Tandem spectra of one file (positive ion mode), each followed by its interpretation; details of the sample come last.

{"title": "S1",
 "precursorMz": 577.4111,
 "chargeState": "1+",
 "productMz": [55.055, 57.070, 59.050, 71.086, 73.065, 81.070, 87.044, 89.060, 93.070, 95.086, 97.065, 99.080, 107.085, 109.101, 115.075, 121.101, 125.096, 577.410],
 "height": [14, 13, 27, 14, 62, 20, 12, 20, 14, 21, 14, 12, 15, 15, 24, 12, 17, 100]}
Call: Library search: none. Ranked ion formulas (unconfirmed): C34H57O7+ 0.29. Small ions: 107.085 C8H11+, 95.086 C7H11+, 89.060 C4H9O2+, 81.070 C6H9+, 59.050 C3H7O+. Often a marker: 89.060 (polyethylene glycol unit); isomers are possible. RT 309 s.

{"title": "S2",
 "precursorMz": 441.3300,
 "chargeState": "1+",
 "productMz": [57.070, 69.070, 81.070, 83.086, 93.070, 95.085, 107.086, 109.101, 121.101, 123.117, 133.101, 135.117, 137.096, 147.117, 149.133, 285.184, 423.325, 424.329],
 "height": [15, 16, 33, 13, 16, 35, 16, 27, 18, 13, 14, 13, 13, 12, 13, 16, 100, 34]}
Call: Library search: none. Ranked ion formulas (unconfirmed): C24H45N2O5+ 0.15. Small ions: 109.101 C8H13+, 95.085 C7H11+, 93.070 C7H9+, 81.070 C6H9+, 69.070 C5H9+. RT 306 s.

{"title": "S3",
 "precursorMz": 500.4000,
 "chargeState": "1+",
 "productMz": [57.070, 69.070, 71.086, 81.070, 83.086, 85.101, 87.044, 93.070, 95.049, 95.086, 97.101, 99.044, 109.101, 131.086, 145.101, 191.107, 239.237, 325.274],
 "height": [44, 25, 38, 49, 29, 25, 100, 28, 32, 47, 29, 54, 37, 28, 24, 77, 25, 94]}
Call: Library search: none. No confident formula. Small ions: 95.086 C7H11+, 87.044 C4H7O2+, 81.070 C6H9+, 71.086 C5H11+, 57.070 C4H9+. RT 313 s.

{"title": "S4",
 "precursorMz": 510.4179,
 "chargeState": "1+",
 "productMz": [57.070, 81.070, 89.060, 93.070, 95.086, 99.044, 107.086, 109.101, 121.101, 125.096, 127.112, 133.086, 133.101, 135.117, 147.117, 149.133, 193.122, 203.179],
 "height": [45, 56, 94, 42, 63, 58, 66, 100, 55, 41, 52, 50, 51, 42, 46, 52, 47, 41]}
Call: Best ion formula, uncertain: C30H56NO5+. This ion alone may not settle the call. Estimated probability 0.62. RT 306 s.

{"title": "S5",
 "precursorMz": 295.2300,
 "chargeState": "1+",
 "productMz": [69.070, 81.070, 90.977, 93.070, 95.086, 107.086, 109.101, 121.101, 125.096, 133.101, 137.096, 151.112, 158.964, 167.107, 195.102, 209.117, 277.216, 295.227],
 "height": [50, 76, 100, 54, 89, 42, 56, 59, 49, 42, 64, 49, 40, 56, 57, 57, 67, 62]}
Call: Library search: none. No confident formula. Small ions: 95.086 C7H11+, 93.070 C7H9+, 81.070 C6H9+, 69.070 C5H9+. RT 305 s.

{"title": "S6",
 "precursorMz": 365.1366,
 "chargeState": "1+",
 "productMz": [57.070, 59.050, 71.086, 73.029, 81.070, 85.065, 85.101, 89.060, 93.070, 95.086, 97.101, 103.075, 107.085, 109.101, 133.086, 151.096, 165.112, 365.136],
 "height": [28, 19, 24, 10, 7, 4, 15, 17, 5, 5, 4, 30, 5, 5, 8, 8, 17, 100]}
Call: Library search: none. Ranked ion formulas (unconfirmed): C22H21O5+ 0.48; C14H25N2O7S+ 0.11. Small ions: 89.060 C4H9O2+, 85.101 C6H13+, 71.086 C5H11+, 59.050 C3H7O+, 57.070 C4H9+. Often a marker: 89.060 (polyethylene glycol unit); isomers are possible. RT 307 s.

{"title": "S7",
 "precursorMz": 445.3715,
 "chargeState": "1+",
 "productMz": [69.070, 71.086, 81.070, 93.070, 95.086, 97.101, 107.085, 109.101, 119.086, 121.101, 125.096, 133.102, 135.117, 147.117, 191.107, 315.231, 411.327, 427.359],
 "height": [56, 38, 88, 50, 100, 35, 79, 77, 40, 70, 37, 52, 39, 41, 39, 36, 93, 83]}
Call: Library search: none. Ranked ion formulas (unconfirmed): C26H53O3S+ 0.27. Precursor loses H2O to 427.359. Small ions: 109.101 C8H13+, 107.085 C8H11+, 95.086 C7H11+, 81.070 C6H9+, 69.070 C5H9+. RT 312 s.

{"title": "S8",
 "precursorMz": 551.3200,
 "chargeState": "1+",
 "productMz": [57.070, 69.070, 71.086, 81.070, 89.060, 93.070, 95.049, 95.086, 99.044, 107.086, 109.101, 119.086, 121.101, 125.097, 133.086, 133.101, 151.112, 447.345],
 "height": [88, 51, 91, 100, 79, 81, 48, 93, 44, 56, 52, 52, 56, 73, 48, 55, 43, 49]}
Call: Best ion formula, uncertain: C28H48NaO9+. This scan alone may not settle the call. Estimated probability 0.73. RT 309 s.

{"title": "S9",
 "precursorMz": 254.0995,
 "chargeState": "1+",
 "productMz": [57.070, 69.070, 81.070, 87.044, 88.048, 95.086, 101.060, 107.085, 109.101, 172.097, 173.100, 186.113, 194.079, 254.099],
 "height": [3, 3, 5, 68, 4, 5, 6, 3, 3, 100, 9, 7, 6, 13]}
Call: Peaks explained: 186.113 C9H16NO3+, 172.097 C8H14NO3+, 101.060 C5H9O2+, 87.044 C4H7O2+. Tentatively 2-[acetyl(2-acetyloxyethyl)amino]ethyl acetate, CC(=O)OCCN(CCOC(C)=O)C(C)=O (C10H17NO5, [M+Na]+). Estimated probability 0.63. RT 307 s.
Candidates for C10H17NO5 [M+Na]+, with the chance of each: 2-[acetyl(2-acetyloxyethyl)amino]ethyl acetate, CC(=O)OCCN(CCOC(C)=O)C(C)=O: 0.63; other: 0.37

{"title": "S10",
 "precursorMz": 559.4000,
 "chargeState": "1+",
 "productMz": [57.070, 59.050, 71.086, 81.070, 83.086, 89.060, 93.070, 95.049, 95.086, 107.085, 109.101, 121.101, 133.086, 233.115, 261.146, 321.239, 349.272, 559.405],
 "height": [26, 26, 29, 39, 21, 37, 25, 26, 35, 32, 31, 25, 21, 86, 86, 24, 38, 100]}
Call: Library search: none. No confident formula. Small ions: 109.101 C8H13+, 107.085 C8H11+, 95.086 C7H11+, 89.060 C4H9O2+, 81.070 C6H9+. Often a marker: 89.060 (polyethylene glycol unit); isomers are possible. RT 307 s.

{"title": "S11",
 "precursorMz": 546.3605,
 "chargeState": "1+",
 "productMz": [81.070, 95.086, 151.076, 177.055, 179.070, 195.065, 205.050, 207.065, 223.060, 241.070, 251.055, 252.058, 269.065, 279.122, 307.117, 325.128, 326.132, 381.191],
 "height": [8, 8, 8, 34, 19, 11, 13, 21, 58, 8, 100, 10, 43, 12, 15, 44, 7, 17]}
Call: Fragment formulas: 251.055 C12H11O6+, 223.060 C11H11O5+. C28H52NO9+; most likely C28H48O9 as [M+NH4]+. No structure assigned. Estimated probability 0.87. RT 308 s.

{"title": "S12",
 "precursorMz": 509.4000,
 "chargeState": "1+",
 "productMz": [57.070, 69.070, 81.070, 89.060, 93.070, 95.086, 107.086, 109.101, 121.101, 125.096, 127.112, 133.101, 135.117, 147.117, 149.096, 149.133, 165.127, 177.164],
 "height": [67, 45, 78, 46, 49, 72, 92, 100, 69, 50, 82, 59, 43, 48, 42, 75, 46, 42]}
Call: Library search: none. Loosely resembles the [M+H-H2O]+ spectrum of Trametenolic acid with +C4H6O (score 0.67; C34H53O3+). No confident formula. Small ions: 149.133 C11H17+, 109.101 C8H13+, 107.086 C8H11+, 95.086 C7H11+, 81.070 C6H9+. RT 311 s.

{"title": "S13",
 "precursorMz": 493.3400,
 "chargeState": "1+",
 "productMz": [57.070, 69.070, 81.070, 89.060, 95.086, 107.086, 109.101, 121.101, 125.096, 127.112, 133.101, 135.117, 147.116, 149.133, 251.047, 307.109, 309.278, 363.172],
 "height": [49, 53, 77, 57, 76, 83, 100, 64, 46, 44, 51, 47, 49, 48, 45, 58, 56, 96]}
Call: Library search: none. No confident formula. Small ions: 109.101 C8H13+, 107.086 C8H11+, 95.086 C7H11+, 89.060 C4H9O2+, 81.070 C6H9+. Often a marker: 89.060 (polyethylene glycol unit); isomers are possible. RT 308 s.

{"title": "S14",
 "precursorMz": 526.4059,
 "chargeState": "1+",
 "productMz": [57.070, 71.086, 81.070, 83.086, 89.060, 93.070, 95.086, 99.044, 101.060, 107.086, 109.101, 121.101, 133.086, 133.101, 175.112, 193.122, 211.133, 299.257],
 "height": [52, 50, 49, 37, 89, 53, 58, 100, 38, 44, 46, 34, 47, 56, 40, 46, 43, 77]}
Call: Peaks explained: 299.257 C18H35O3+, 99.044 C5H7O2+, 95.086 C7H11+, 93.070 C7H9+, 71.086 C5H11+, 57.070 C4H9+. C30H56NO6+; most likely C30H52O6 as [M+NH4]+. No structure assigned. Estimated probability 0.87. RT 306 s.

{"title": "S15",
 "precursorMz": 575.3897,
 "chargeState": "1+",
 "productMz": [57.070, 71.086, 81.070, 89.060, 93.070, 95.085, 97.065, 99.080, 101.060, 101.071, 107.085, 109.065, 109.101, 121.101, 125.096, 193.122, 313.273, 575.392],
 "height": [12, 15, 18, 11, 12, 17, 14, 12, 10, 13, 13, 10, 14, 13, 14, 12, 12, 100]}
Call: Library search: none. No confident formula. Small ions: 109.101 C8H13+, 101.071 C4H9N2O+, 95.085 C7H11+, 81.070 C6H9+, 71.086 C5H11+. RT 311 s.

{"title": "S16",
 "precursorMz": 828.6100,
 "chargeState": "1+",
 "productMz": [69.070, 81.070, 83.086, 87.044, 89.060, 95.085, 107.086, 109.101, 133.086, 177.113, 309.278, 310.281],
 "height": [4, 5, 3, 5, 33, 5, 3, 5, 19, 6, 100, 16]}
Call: Fragment formulas: 309.278 C20H37O2+, 177.113 C8H17O4+, 109.101 C8H13+, 95.085 C7H11+, 89.060 C4H9O2+, 81.070 C6H9+. Tentatively CCCCCCCCC=CCCCCCCCC(=O)OCCOCCOCCOCCOCCOCCOCCOCCOCCOCCOCCOCCO or a related isomer (C42H82O14, [M+NH4]+). Estimated probability 0.68. RT 311 s.
Candidates for C42H82O14 [M+NH4]+, with the chance of each: CCCCCCCCC=CCCCCCCCC(=O)OCCOCCOCCOCCOCCOCCOCCOCCOCCOCCOCCOCCO: 0.68; other: 0.32

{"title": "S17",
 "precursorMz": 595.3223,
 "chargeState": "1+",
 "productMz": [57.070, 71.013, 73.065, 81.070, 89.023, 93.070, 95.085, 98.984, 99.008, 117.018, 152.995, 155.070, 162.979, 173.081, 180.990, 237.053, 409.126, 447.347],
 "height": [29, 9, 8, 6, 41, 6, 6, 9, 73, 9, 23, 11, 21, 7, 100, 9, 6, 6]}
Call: Peaks explained: 180.990 C4H6O6P+, 99.008 C4H3O3+. Best ion formula, uncertain: C28H52O11P+. Estimated probability 0.65. RT 307 s.

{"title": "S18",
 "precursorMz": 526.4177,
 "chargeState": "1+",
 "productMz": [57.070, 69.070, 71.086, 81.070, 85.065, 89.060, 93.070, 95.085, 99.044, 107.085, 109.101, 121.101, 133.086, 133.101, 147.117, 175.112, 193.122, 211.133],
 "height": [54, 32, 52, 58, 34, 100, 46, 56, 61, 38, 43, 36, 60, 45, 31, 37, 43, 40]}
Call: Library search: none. No confident formula. Small ions: 95.085 C7H11+, 89.060 C4H9O2+, 81.070 C6H9+, 71.086 C5H11+, 57.070 C4H9+. Often a marker: 89.060 (polyethylene glycol unit); isomers are possible. RT 309 s.

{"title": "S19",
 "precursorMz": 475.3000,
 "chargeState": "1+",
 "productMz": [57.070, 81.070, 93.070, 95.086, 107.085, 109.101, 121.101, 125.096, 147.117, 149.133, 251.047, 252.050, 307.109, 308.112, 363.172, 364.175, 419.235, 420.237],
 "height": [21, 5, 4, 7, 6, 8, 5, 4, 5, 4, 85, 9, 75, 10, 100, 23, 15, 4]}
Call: Fragments: 363.172 C20H28O4P+, 307.109 C16H20O4P+, 251.047 C12H12O4P+, 57.070 C4H9+. C28H44O4P+; most likely C28H43O4P as [M+H]+. No structure assigned. Class: Organic phosphoric acids and derivatives. Estimated probability 0.87. RT 311 s.
Candidates for C28H43O4P [M+H]+, with the chance of each: bis(2,4-ditert-butylphenyl) hydrogen phosphate, CC(C)(C)c1ccc(OP(=O)(O)Oc2ccc(C(C)(C)C)cc2C(C)(C)C)c(C(C)(C)C)c1: 0.30; bis(2,6-ditert-butylphenyl) hydrogen phosphate, CC(C)(C)c1cccc(C(C)(C)C)c1OP(=O)(O)Oc1c(C(C)(C)C)cccc1C(C)(C)C: 0.07; CC(C)(C)CC(C)(C)c1ccc(OP(=O)(O)Oc2ccc(C(C)(C)CC(C)(C)C)cc2)cc1: 0.04; bis(3,5-ditert-butylphenyl) hydrogen phosphate, CC(C)(C)c1cc(OP(=O)(O)Oc2cc(C(C)(C)C)cc(C(C)(C)C)c2)cc(C(C)(C)C)c1: 0.03; other: 0.56

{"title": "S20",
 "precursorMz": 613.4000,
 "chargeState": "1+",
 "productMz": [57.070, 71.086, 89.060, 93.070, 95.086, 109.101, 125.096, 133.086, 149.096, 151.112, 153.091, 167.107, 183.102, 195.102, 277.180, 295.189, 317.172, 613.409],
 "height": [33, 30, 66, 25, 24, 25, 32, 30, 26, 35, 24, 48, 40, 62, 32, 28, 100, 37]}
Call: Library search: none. No confident formula. Small ions: 109.101 C8H13+, 93.070 C7H9+, 89.060 C4H9O2+, 71.086 C5H11+, 57.070 C4H9+. Often a marker: 89.060 (polyethylene glycol unit); isomers are possible. RT 312 s.

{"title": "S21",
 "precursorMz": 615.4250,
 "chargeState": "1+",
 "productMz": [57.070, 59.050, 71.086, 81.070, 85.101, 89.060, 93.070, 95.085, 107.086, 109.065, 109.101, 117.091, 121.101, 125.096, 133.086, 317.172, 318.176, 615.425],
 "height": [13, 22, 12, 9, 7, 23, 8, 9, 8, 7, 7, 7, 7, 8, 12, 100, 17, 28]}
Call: Assigned ions: 71.086 C5H11+, 59.050 C3H7O+, 57.070 C4H9+. C35H60NaO7+; most likely C35H60O7 as [M+Na]+. No structure assigned. Estimated probability 0.75. RT 305 s.

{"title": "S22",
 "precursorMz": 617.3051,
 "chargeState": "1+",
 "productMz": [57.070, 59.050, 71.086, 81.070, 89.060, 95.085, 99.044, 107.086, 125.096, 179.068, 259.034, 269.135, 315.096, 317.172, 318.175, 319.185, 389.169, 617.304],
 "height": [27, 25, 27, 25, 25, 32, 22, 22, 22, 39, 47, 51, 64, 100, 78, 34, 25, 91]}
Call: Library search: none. No confident formula. Small ions: 95.085 C7H11+, 89.060 C4H9O2+, 71.086 C5H11+, 59.050 C3H7O+, 57.070 C4H9+. Often a marker: 89.060 (polyethylene glycol unit); isomers are possible. RT 307 s.

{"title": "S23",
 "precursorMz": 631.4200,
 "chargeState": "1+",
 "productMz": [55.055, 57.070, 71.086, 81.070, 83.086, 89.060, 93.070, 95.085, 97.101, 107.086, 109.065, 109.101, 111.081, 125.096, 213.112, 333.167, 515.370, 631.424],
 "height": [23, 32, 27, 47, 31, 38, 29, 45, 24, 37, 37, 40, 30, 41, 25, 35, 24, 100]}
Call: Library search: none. Ranked ion formulas (unconfirmed): C37H59O8+ 0.19. Small ions: 109.101 C8H13+, 107.086 C8H11+, 95.085 C7H11+, 89.060 C4H9O2+, 81.070 C6H9+. Often a marker: 89.060 (polyethylene glycol unit); isomers are possible. RT 312 s.

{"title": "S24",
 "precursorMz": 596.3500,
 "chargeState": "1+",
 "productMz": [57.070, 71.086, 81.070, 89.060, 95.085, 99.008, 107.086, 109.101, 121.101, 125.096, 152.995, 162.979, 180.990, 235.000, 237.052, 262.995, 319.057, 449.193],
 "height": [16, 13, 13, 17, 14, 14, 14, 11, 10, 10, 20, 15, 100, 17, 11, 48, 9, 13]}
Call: Best ion formula, uncertain: C28H55NO10P+. This scan alone may not settle the call. Estimated probability 0.67. RT 304 s.
Candidates for C28H51O10P [M+NH4]+, with the chance of each: CCCCOC(=O)CC(C(=O)OCCCC)P(=O)(OCCCC)C(CC(=O)OCCCC)C(=O)OCCCC (in silico): 0.10; other: 0.90

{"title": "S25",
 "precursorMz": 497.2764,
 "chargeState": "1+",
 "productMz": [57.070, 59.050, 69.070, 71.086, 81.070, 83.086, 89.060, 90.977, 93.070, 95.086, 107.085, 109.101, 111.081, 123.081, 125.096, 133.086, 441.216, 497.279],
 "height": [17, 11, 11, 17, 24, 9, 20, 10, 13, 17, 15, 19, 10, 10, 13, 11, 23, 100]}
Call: C28H43NaO4P+; most likely C28H43O4P as [M+Na]+. No structure assigned. This ion alone may not settle the call. Estimated probability 0.80. RT 312 s.

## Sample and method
Organism or sample type: Homo sapiens
MS platform: Q Exactive
Material: oral cavity swab
Method: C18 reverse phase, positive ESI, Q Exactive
Extract: ethanol-water (9:1)
Time: day 3
Tags: SEED, untargeted metabolomics, fecal
